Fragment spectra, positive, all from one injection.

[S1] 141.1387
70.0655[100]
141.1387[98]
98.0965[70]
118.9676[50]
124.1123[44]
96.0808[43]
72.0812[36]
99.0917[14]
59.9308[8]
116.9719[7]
Likely formula C8H16N2 ([M+H]+, ion C8H17N2+). Eluted at 704 s.

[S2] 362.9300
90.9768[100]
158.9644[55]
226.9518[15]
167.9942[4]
Probably not a sample metabolite as such: salt cluster ion, C2H9O10SNa6+. Eluted at 708 s.

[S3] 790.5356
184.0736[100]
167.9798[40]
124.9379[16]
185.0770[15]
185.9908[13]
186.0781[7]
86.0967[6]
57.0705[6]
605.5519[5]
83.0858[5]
Ion formula probably C43H78NNaO8P+. This scan alone may not settle the call. Eluted at 705 s.

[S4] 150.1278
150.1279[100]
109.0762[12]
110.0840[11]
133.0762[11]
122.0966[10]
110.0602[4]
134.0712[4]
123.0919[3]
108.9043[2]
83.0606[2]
The ion is C10H16N+. Eluted at 706 s.

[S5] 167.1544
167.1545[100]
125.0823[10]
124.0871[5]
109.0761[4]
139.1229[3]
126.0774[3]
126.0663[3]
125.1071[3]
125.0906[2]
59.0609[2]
Ion formula probably C10H19N2+. Eluted at 705 s.

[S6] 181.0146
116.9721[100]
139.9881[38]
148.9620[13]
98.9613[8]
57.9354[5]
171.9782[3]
Likely inorganic or metal-containing ion. Eluted at 699 s.

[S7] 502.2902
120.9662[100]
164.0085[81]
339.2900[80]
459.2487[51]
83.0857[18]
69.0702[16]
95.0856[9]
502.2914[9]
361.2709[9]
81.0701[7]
The ion is C23H46NNaO7P+. Eluted at 707 s.

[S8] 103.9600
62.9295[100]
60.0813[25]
Likely inorganic or metal-containing ion. This scan alone may not settle the call. Eluted at 649 s.

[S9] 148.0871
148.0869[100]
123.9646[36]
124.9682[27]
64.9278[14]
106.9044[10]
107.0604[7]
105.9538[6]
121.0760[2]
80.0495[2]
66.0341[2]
Ion formula probably C8H10N3+. Eluted at 702 s.

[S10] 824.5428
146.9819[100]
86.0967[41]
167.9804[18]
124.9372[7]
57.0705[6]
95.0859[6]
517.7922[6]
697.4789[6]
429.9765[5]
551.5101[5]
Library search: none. Formula: undetermined. By mass alone: 95.0859 C7H11+, 86.0967 C5H12N+, 57.0705 C4H9+. Eluted at 707 s.

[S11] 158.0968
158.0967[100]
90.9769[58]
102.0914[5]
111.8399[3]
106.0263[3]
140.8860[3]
Likely inorganic or metal-containing ion. This scan alone may not settle the call. Eluted at 658 s.

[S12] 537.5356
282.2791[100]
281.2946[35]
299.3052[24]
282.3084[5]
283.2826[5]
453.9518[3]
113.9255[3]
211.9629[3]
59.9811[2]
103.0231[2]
[M+H]+ of C34H68N2O2; a weak lead is N-[2-(hexadecanoylamino)ethyl]hexadecanamide, CCCCCCCCCCCCCCCC(=O)NCCNC(=O)CCCCCCCCCCCCCCC or something close to it. Class: Fatty Acyls. Eluted at 693 s.
Possible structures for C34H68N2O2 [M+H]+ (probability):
N-[2-(hexadecanoylamino)ethyl]hexadecanamide, CCCCCCCCCCCCCCCC(=O)NCCNC(=O)CCCCCCCCCCCCCCC: 67%
not listed: 33%

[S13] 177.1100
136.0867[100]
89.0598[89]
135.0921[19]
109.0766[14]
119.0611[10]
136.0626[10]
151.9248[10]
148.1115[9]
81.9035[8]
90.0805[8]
The ion at 89.0598 would be the monomer if this is a proton-bound dimer. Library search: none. Formula: undetermined. By mass alone: 109.0766 C6H9N2+. Eluted at 703 s.

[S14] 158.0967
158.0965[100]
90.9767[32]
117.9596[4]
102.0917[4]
Likely inorganic or metal-containing ion. This scan alone may not settle the call. Eluted at 688 s.

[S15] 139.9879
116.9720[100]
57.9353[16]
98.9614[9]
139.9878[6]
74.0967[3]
Likely inorganic or metal-containing ion. This scan alone may not settle the call. Eluted at 682 s.

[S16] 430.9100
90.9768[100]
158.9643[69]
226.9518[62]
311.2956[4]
Likely inorganic or metal-containing ion. Eluted at 708 s.

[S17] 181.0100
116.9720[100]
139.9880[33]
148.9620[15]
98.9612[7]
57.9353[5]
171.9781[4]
Likely inorganic or metal-containing ion. Eluted at 638 s.

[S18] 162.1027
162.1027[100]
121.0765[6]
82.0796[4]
The ion is C9H12N3+. This scan alone may not settle the call. Eluted at 646 s.

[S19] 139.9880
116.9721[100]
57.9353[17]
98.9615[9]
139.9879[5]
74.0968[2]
Likely inorganic or metal-containing ion. Eluted at 652 s.

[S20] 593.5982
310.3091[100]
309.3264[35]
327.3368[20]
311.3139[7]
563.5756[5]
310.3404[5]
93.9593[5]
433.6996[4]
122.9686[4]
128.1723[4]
Ion formula probably C38H77N2O2+. The call may need more than this one scan. Eluted at 686 s.

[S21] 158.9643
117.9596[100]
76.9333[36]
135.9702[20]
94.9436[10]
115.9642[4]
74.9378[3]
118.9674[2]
Likely inorganic or metal-containing ion. Eluted at 710 s.

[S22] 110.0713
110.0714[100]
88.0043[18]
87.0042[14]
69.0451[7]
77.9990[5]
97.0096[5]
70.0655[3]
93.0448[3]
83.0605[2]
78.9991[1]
Ion formula probably C5H8N3+. Possibly formed in the source. Eluted at 708 s.

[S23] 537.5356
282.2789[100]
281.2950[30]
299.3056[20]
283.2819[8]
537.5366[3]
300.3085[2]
[M+H]+ of C34H68N2O2; a weak lead is N-[2-(hexadecanoylamino)ethyl]hexadecanamide, CCCCCCCCCCCCCCCC(=O)NCCNC(=O)CCCCCCCCCCCCCCC or something close to it. Class: Fatty Acyls. Eluted at 663 s.
Possible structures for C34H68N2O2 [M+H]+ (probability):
N-[2-(hexadecanoylamino)ethyl]hexadecanamide, CCCCCCCCCCCCCCCC(=O)NCCNC(=O)CCCCCCCCCCCCCCC: 68%
not listed: 32%

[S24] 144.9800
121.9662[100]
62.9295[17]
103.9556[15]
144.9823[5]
Likely inorganic or metal-containing ion. This scan alone may not settle the call. Eluted at 660 s.

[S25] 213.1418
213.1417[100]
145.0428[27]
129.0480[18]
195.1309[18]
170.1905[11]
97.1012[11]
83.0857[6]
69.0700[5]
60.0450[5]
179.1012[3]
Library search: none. Formula: undetermined. Neutral losses: H2O to 195.1309. By mass alone: 97.1012 C7H13+, 83.0857 C6H11+, 69.0700 C5H9+. Eluted at 704 s.

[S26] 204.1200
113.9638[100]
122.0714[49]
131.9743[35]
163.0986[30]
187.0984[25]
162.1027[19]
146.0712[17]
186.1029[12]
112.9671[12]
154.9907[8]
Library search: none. Formula: undetermined. Eluted at 708 s.

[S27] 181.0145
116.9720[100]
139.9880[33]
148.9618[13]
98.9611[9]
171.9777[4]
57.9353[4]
Likely inorganic or metal-containing ion. Eluted at 669 s.

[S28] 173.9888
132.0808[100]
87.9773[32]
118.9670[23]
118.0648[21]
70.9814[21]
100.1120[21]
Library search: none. Formula: undetermined. Eluted at 662 s.

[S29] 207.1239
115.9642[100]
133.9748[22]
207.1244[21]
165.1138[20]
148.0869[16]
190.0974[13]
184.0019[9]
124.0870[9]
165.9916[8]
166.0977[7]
The ion is C10H15N4O+. This scan alone may not settle the call. Some main peaks are unassigned, so the spectrum may be mixed. Eluted at 708 s.

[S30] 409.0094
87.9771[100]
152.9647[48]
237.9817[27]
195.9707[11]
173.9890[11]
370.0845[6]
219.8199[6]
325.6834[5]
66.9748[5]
Likely inorganic or metal-containing ion. Eluted at 673 s.

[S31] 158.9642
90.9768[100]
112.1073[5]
Likely inorganic or metal-containing ion. This scan alone may not settle the call. Eluted at 676 s.

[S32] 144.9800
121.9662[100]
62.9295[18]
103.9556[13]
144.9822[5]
Likely inorganic or metal-containing ion. This scan alone may not settle the call. Eluted at 691 s.

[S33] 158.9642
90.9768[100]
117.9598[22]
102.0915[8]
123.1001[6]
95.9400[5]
Likely inorganic or metal-containing ion. Eluted at 645 s.

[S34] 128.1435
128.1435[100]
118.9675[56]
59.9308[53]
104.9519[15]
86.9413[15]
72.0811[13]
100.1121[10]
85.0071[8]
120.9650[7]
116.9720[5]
Ion formula probably C8H18N+. Some main peaks are unassigned, so the spectrum may be mixed. Eluted at 709 s.

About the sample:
Source: Mus musculus
Acquired on: Q Exactive
Preparation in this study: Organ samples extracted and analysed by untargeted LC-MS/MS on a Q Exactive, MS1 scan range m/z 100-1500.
Sample metadata: sex: female
Title: ABX 3D Mouse Plates 22-28
Repository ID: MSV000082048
